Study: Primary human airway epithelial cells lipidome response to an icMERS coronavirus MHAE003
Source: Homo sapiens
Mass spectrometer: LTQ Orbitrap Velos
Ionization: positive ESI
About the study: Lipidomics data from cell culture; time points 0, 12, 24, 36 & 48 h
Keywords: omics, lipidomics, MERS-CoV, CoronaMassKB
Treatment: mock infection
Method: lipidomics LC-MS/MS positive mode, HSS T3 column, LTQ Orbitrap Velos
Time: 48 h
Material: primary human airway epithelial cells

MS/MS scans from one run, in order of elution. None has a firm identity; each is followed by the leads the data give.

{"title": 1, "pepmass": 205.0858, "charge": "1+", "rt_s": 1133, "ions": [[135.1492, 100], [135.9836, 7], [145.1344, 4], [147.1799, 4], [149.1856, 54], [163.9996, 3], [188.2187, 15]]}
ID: Ion formula C12H13O3+; adduct and structure open. This scan alone may not settle the call. Some main peaks are unassigned, so the spectrum may be mixed.

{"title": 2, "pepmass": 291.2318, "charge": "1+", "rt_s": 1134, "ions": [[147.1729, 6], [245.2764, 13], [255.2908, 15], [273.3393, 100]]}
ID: Ion formula C19H31O2+; adduct and structure open. This scan alone may not settle the call. Some main peaks are unassigned, so the spectrum may be mixed.

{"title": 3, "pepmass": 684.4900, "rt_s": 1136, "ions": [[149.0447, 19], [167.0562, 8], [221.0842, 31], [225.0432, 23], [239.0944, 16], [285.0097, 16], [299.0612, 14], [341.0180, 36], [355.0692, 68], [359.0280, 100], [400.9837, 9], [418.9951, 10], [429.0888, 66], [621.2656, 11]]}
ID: Likely siloxane background ion. (p = 0.95)

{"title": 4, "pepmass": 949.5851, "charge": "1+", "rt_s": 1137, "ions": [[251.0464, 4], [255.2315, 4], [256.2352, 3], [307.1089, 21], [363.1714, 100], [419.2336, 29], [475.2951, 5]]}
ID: Ion formula probably C56H87O8P2+. (p = 0.76).
Ranked candidates for C28H43O4P [2M+H]+: bis(2,4-ditert-butylphenyl) hydrogen phosphate, CC(C)(C)c1ccc(OP(=O)(O)Oc2ccc(C(C)(C)C)cc2C(C)(C)C)c(C(C)(C)C)c1, p=0.30; bis(2,6-ditert-butylphenyl) hydrogen phosphate, CC(C)(C)c1cccc(C(C)(C)C)c1OP(=O)(O)Oc1c(C(C)(C)C)cccc1C(C)(C)C, p=0.06; bis(2,3-ditert-butylphenyl) hydrogen phosphate, CC(C)(C)c1cccc(OP(=O)(O)Oc2cccc(C(C)(C)C)c2C(C)(C)C)c1C(C)(C)C, p=0.03; other, p=0.61

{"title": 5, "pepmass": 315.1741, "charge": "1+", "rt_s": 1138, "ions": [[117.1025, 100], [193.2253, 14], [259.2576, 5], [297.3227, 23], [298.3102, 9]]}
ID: Ion formula probably C23H23O+. This scan alone may not settle the call. Some main peaks are unassigned, so the spectrum may be mixed.

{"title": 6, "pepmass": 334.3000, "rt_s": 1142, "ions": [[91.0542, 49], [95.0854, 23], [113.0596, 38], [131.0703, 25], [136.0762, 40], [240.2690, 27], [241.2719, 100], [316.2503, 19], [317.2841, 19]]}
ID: Fragments with one fitting formula: 95.0854 C7H11+, 91.0542 C7H7+. Commonly read as 91.0542 (benzyl or tropylium), though other structures fit.

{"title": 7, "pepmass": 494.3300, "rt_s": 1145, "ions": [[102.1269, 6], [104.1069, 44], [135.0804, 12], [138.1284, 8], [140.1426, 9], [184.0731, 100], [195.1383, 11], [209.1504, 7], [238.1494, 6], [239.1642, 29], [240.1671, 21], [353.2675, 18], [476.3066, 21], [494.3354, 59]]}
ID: Fragments with one fitting formula: 140.1426 C9H18N+, 138.1284 C9H16N+, 104.1069 C5H14NO+, 102.1269 C6H16N+. Commonly read as 104.1069 (choline), though other structures fit.

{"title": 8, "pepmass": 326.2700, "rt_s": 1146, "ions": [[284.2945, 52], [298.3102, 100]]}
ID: Ion formula probably C19H36NO3+. This scan alone may not settle the call. Some main peaks are unassigned, so the spectrum may be mixed.

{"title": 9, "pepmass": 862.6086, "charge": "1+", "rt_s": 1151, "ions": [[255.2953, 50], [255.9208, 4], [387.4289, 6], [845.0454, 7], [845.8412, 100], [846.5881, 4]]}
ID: Ion formula probably C42H88NO16+. This scan alone may not settle the call. Some main peaks are unassigned, so the spectrum may be mixed.

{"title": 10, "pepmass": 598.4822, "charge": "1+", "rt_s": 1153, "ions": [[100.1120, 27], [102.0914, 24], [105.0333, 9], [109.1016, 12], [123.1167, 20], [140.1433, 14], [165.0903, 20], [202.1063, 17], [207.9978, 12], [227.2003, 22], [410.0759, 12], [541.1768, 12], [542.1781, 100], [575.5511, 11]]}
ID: Fragments with one fitting formula: 140.1433 C9H18N+, 123.1167 C9H15+, 109.1016 C8H13+, 100.1120 C6H14N+.

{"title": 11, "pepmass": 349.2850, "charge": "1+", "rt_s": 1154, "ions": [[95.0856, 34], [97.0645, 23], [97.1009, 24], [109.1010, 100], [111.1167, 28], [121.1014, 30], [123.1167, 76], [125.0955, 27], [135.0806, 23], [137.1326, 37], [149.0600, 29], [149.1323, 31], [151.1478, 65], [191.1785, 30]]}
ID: Fragments with one fitting formula: 151.1478 C11H19+, 137.1326 C10H17+, 123.1167 C9H15+, 109.1010 C8H13+, 95.0856 C7H11+. Formula candidates: C21H37N2O2+, score 0.36.

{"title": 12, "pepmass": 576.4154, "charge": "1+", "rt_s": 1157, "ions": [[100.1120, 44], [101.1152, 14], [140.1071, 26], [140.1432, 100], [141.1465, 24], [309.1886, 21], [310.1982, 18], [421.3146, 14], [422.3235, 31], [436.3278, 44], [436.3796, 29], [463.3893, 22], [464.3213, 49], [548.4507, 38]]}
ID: Fragments with one fitting formula: 140.1432 C9H18N+, 100.1120 C6H14N+.

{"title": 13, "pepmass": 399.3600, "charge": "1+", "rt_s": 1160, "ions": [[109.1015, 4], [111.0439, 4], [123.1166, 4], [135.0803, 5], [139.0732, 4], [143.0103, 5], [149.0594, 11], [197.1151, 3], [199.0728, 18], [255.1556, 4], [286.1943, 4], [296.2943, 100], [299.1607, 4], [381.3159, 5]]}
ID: Likely pendecamaine, CCCCCCCCCCCCCCCC(=O)NCCC[N+](C)(C)CC(=O)[O-] or a close isomer (C23H46N2O3, [M+H]+). Likely class: Carboxylic acids and derivatives. (p = 0.80).
Ranked candidates for C23H46N2O3 [M+H]+: pendecamaine, CCCCCCCCCCCCCCCC(=O)NCCC[N+](C)(C)CC(=O)[O-], p=0.80; other, p=0.20

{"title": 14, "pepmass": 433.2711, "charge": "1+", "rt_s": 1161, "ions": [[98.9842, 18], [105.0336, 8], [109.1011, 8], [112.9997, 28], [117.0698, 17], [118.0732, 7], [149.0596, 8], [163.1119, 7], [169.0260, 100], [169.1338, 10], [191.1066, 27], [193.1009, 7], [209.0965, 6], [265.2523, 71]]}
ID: Fragments with one fitting formula: 117.0698 C9H9+, 109.1011 C8H13+.

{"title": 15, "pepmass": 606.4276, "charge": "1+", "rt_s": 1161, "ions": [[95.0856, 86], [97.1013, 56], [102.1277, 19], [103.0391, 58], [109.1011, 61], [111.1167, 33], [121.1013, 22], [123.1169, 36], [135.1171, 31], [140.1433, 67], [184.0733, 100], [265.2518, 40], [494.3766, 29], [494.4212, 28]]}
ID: Fragments with one fitting formula: 140.1433 C9H18N+, 109.1011 C8H13+, 103.0391 C4H7O3+, 97.1013 C7H13+, 95.0856 C7H11+.

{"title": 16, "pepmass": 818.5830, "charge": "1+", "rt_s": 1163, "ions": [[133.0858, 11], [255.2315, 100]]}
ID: Likely CCCCCCCCCCCCCC(=O)OCCOCCOCCOCCOCCOCCOCCOCCOCCOCCOCCOCCOCCO or a close isomer (C40H80O15, [M+NH4]+). (p = 0.77).
Ranked candidates for C40H80O15 [M+NH4]+: CCCCCCCCCCCCCC(=O)OCCOCCOCCOCCOCCOCCOCCOCCOCCOCCOCCOCCOCCO, p=0.77; other, p=0.23

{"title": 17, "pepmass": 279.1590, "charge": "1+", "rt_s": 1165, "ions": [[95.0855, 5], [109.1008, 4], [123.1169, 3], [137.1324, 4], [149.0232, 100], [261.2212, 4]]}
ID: C16H23O4+; most likely C16H22O4 as [M+H]+. No structure assigned. (p = 0.95).
Ranked candidates for C16H22O4 [M+H]+: Dibutyl phthalate, CCCCOC(=O)c1ccccc1C(=O)OCCCC, p=0.30; Diisobutyl phthalate, CC(C)COC(=O)c1ccccc1C(=O)OCC(C)C, p=0.07; MEHP, CCCCC(CC)COC(=O)c1ccccc1C(=O)O, p=0.05; other, p=0.58

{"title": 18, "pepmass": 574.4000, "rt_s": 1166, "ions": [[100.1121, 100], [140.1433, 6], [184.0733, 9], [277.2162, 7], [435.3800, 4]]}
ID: Fragments with one fitting formula: 140.1433 C9H18N+, 100.1121 C6H14N+.

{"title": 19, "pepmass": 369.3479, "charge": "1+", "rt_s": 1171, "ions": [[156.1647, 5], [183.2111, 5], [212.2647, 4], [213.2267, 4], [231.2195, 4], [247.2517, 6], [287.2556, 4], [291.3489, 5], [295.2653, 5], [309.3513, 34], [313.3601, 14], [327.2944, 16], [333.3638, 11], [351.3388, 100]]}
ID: Mass differences fit H2O to 351.3388. Formula candidates: C22H45N2O2+, score 0.78. Top candidate: [M+H]+ of C22H44N2O2.

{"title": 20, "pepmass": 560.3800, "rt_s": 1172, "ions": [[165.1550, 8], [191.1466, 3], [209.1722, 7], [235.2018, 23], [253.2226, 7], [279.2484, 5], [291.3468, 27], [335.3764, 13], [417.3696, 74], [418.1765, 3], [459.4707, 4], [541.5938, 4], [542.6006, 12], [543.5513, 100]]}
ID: Ion formula probably C29H54NO9+. This scan alone may not settle the call. Some main peaks are unassigned, so the spectrum may be mixed.

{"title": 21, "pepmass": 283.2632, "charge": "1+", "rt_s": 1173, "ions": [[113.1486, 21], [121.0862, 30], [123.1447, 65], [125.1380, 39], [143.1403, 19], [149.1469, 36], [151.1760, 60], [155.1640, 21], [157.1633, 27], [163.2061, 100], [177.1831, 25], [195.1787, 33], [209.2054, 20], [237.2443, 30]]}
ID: Ion formula C18H35O2+; adduct and structure open. This scan alone may not settle the call. Some main peaks are unassigned, so the spectrum may be mixed.

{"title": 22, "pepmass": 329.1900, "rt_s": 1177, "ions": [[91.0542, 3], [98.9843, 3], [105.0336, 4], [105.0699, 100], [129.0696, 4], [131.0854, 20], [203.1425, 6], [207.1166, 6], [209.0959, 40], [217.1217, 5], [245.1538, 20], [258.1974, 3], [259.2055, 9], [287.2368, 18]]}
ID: Ion formula probably C24H25O+. (p = 0.71).
Ranked candidates for C24H24O [M+H]+: CC(CC(CC(=O)c1ccccc1)c1ccccc1)c1ccccc1 (in silico), p=0.15; other, p=0.85

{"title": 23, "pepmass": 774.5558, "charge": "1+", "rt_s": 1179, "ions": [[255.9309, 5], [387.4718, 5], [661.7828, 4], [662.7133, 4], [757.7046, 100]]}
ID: Ion formula C38H80NO14+; adduct and structure open. This scan alone may not settle the call. Some main peaks are unassigned, so the spectrum may be mixed.

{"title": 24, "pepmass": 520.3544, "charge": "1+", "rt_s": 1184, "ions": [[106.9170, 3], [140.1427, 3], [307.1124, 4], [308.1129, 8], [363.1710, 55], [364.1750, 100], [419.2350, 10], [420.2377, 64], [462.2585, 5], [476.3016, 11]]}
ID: Ion formula probably C30H51NO4P+. This scan alone may not settle the call. Some main peaks are unassigned, so the spectrum may be mixed.

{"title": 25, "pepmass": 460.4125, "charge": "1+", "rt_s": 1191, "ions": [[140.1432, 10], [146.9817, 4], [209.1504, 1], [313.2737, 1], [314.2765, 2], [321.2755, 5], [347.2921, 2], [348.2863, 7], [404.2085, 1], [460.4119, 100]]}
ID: Ion formula probably C30H54NO2+. This scan alone may not settle the call.

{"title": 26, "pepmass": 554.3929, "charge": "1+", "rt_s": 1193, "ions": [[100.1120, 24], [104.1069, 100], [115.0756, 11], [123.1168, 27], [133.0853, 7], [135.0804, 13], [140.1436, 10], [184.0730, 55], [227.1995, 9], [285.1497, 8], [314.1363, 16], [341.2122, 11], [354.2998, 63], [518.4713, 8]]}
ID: Fragments with one fitting formula: 140.1436 C9H18N+, 123.1168 C9H15+, 104.1069 C5H14NO+, 100.1120 C6H14N+. Commonly read as 104.1069 (choline), though other structures fit.

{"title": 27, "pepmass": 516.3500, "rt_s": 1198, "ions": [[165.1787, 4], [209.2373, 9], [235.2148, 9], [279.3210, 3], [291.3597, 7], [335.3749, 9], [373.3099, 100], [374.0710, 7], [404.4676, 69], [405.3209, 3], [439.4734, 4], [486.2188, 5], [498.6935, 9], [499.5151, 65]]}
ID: Ion formula C27H50NO8+; adduct and structure open. This scan alone may not settle the call. Some main peaks are unassigned, so the spectrum may be mixed.

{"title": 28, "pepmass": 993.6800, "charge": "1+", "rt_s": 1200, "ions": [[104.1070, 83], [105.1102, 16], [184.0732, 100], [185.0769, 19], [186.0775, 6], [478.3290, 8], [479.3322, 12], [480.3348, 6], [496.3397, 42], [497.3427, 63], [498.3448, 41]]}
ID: Ion formula probably C48H101N2O14P2+. What was isolated is the M+2 isotope of that ion. (p = 0.60)

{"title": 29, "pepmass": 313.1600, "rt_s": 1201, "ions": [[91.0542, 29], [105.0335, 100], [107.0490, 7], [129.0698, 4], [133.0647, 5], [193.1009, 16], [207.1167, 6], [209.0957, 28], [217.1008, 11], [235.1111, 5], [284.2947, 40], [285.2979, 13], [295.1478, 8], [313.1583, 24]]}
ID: C23H21O+; most likely C23H20O as [M+H]+. No structure assigned. (p = 0.86).
Ranked candidates for C23H20O [M+H]+: 1,3,5-triphenylpent-2-en-1-one, O=C(C=C(CCc1ccccc1)c1ccccc1)c1ccccc1, p=0.20; 2-benzyl-1,4-diphenylbut-3-en-1-one, O=C(c1ccccc1)C(C=Cc1ccccc1)Cc1ccccc1, p=0.08; [(2R,3R)-2,3-diphenylcyclobutyl]-phenylmethanone, O=C(c1ccccc1)C1CC(c2ccccc2)C1c1ccccc1, p=0.03; other, p=0.69
